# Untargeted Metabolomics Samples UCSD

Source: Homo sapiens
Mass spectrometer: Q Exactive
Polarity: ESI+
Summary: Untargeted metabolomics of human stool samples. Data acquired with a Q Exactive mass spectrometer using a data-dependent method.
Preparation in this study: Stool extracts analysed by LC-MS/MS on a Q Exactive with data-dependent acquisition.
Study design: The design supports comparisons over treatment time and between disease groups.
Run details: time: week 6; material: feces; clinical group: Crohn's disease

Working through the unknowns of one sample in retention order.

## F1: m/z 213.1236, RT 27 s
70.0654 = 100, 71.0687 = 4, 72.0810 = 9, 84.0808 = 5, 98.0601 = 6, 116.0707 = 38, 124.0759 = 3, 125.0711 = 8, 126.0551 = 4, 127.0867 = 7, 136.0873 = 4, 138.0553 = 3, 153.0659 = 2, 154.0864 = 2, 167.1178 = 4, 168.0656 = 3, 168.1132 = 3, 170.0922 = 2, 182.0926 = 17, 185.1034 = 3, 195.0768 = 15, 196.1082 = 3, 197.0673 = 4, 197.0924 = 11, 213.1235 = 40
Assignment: Ion C10H17N2O3+, likely [M+H]+ of C10H16N2O3; structure open. Likely class: Carboxylic acids and derivatives. This scan alone may not settle the call. Confidence 0.74.
Fragment ions: 213.1235 C10H17N2O3+ precursor; 197.0924 C9H13N2O3+; 167.1178 C9H15N2O+; 127.0867 C6H11N2O+; 125.0711 C6H9N2O+; 116.0707 C5H10NO2+; 98.0601 C5H8NO+; 84.0808 C5H10N+; 72.0810 C4H10N+; 70.0654 C4H8N+

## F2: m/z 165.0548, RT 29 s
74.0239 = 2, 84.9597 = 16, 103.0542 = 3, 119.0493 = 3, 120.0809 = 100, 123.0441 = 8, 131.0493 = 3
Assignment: Low-mass fragments fit 123.0441 C7H7O2+. No formula scored well. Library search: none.

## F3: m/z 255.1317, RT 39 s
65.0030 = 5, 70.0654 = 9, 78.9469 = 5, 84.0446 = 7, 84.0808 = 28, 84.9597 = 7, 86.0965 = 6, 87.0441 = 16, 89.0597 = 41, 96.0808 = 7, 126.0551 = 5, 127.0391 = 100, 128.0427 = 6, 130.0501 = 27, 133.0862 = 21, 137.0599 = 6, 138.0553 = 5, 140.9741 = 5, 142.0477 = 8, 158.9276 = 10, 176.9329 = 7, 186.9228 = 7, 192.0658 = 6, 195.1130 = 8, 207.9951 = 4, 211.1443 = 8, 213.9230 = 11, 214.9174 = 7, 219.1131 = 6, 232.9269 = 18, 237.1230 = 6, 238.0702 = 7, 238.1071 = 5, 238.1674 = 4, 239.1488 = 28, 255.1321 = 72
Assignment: Tentative composition C10H20N2NaO4+. This scan alone may not settle the call. Confidence 0.74.
Fragment ions: 255.1321 C10H20N2NaO4+ precursor; 195.1130 C10H15N2O2+; 142.0477 C4H9NNaO3+; 138.0553 C7H8NO2+; 137.0599 C8H9O2+; 133.0862 C6H13O3+; 130.0501 C5H8NO3+; 127.0391 C6H7O3+; 126.0551 C6H8NO2+; 96.0808 C6H10N+; 89.0597 C4H9O2+; 87.0441 C4H7O2+; 86.0965 C5H12N+; 84.0808 C5H10N+; 84.0446 C4H6NO+; 70.0654 C4H8N+; 65.0030 C4HO+

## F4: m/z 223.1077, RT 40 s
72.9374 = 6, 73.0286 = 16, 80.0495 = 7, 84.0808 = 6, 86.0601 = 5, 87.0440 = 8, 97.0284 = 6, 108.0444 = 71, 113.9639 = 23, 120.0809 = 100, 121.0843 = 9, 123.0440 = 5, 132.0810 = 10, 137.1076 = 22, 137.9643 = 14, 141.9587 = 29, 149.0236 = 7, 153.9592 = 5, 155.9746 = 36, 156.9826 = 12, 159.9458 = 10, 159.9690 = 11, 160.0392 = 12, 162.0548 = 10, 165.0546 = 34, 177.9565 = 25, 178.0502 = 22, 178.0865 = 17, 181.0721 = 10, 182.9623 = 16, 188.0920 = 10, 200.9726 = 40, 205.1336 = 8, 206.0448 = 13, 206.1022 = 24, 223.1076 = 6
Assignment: Ion C11H15N2O3+, likely [M+H]+ of C11H14N2O3; structure open. Confidence 0.74.
Fragment ions: 223.1076 C11H15N2O3+ precursor; 178.0865 C10H12NO2+; 178.0502 C9H8NO3+; 165.0546 C9H9O3+; 162.0548 C9H8NO2+; 160.0392 C9H6NO2+; 149.0236 C8H5O3+; 137.1076 C8H13N2+; 132.0810 C9H10N+; 123.0440 C7H7O2+; 120.0809 C8H10N+; 108.0444 C6H6NO+; 97.0284 C5H5O2+; 87.0440 C4H7O2+; 86.0601 C4H8NO+; 84.0808 C5H10N+; 80.0495 C5H6N+; 73.0286 C3H5O2+

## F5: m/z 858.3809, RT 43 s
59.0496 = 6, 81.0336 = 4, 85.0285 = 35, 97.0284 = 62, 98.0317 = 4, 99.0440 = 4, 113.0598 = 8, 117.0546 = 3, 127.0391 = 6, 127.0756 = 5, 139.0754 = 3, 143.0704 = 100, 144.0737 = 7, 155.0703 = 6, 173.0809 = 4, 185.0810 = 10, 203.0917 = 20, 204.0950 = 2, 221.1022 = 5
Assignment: Tentative composition C33H64NO24+. Confidence 0.58.
Fragment ions: 221.1022 C9H17O6+; 203.0917 C9H15O5+; 185.0810 C9H13O4+; 155.0703 C8H11O3+; 143.0704 C7H11O3+; 127.0756 C7H11O2+; 127.0391 C6H7O3+; 113.0598 C6H9O2+; 99.0440 C5H7O2+; 97.0284 C5H5O2+; 85.0285 C4H5O2+; 81.0336 C5H5O+; 59.0496 C3H7O+

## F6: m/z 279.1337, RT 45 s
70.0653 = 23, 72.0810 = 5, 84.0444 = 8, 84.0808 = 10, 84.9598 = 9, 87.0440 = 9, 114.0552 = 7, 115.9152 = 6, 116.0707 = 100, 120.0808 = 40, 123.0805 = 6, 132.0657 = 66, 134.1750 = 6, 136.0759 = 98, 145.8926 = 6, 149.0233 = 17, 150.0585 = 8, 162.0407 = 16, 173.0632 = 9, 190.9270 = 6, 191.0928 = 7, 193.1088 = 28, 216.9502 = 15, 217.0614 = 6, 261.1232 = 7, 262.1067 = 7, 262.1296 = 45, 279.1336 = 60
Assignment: Likely tyrosyl-proline, NC(Cc1ccc(O)cc1)C(=O)N1CCCC1C(=O)O or a close isomer (C14H18N2O4, [M+H]+). Likely class: Carboxylic acids and derivatives. Confidence 0.71.
Fragment ions: 279.1336 C14H19N2O4+ precursor; 262.1067 C14H16NO4+; 261.1232 C14H17N2O3+; 217.0614 C11H9N2O3+; 149.0233 C8H5O3+; 136.0759 C8H10NO+; 132.0657 C5H10NO3+; 123.0805 C8H11O+; 120.0808 C8H10N+; 116.0707 C5H10NO2+; 114.0552 C5H8NO2+; 87.0440 C4H7O2+; 84.0808 C5H10N+; 84.0444 C4H6NO+; 72.0810 C4H10N+; 70.0653 C4H8N+
Ranked candidates for C14H18N2O4 [M+H]+: tyrosyl-proline, NC(Cc1ccc(O)cc1)C(=O)N1CCCC1C(=O)O, p=0.44; other, p=0.56

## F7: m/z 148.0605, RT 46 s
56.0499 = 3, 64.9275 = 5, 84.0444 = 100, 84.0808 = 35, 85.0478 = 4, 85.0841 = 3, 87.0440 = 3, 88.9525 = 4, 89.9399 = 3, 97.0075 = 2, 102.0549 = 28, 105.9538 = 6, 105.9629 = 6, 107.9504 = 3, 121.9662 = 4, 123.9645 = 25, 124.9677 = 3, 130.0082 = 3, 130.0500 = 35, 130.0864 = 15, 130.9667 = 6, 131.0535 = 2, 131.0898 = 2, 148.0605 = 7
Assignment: [M+H]+ of C5H9NO4, probably glutamic acid, NC(CCC(=O)O)C(=O)O. Likely class: Carboxylic acids and derivatives. Confidence 0.89.
Fragment ions: 148.0605 C5H10NO4+ precursor; 130.0500 C5H8NO3+; 102.0549 C4H8NO2+; 84.0444 C4H6NO+
Ranked candidates for C5H9NO4 [M+H]+: glutamic acid, NC(CCC(=O)O)C(=O)O, p=0.89; other, p=0.11

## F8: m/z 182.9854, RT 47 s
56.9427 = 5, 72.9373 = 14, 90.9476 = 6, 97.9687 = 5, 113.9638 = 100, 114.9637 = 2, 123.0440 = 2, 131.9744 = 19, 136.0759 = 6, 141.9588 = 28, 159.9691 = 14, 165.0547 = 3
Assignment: Reads as inorganic or metal-containing ion. Confidence 0.80.

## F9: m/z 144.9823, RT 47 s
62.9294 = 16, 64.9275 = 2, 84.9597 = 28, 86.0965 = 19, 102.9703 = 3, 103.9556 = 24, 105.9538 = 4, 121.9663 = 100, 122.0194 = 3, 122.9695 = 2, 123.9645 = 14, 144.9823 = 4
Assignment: Reads as inorganic or metal-containing ion. Confidence 0.80.

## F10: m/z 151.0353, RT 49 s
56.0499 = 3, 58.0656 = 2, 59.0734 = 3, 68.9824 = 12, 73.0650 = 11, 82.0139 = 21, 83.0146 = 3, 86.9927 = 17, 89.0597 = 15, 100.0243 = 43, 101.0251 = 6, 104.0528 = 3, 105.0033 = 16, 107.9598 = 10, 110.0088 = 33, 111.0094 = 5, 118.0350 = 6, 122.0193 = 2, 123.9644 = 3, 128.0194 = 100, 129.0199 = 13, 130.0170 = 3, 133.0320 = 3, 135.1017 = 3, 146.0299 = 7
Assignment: Probably not a sample metabolite as such: magnesium adduct ion, MgC5H7N2O2+. Confidence 0.79.

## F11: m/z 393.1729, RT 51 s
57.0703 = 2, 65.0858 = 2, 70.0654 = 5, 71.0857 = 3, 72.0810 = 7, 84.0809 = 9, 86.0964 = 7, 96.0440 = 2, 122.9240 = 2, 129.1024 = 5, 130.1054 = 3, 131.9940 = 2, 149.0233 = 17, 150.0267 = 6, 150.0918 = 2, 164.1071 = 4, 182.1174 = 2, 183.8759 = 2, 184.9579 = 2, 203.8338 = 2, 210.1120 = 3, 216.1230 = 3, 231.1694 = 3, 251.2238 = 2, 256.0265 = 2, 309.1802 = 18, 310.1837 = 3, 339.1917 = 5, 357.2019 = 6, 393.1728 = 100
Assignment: Low-mass fragments fit 164.1071 C10H14NO+, 150.0918 C9H12NO+, 129.1024 C6H13N2O+, 96.0440 C5H6NO+, 86.0964 C5H12N+, 84.0809 C5H10N+, 72.0810 C4H10N+, 71.0857 C5H11+, 70.0654 C4H8N+, 57.0703 C4H9+. No formula scored well. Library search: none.

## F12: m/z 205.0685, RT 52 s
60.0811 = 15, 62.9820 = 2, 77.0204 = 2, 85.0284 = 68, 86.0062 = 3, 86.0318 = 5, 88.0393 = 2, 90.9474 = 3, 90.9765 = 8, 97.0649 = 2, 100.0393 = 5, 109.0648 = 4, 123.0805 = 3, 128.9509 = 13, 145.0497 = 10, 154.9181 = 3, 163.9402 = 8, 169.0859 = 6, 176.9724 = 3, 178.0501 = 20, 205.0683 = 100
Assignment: Likely Mannitol, OCC(O)C(O)C(O)C(O)CO or a close isomer (C6H14O6, [M+Na]+). This scan alone may not settle the call. Confidence 0.82.
Fragment ions: 205.0683 C6H14NaO6+ precursor; 145.0497 C6H9O4+; 85.0284 C4H5O2+
Ranked candidates for C6H14O6 [M+Na]+: Mannitol, OCC(O)C(O)C(O)C(O)CO, p=0.82; other, p=0.18

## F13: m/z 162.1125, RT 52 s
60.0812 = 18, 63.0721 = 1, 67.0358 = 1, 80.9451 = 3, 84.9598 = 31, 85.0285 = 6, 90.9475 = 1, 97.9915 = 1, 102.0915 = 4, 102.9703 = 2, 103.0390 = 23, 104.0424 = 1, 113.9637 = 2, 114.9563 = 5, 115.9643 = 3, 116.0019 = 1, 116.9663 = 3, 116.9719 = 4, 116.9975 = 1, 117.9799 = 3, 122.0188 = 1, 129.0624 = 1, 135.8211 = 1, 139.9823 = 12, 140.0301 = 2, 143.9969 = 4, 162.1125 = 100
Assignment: The ion is C7H16NO3+.

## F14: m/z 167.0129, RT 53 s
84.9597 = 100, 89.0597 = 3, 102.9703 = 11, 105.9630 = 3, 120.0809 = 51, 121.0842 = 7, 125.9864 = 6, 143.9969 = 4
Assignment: Probably not a sample metabolite as such: calcium adduct ion, CaC5H7N2O2+. Confidence 0.86.

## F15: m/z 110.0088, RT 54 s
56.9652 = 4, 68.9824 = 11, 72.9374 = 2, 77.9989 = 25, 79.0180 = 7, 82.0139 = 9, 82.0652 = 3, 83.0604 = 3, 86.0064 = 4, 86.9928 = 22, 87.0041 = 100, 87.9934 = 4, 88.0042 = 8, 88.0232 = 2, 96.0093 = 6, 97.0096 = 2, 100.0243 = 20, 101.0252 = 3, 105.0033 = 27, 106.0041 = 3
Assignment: Probably not a sample metabolite as such: magnesium adduct ion, MgC3H4NO2+. Confidence 0.94.
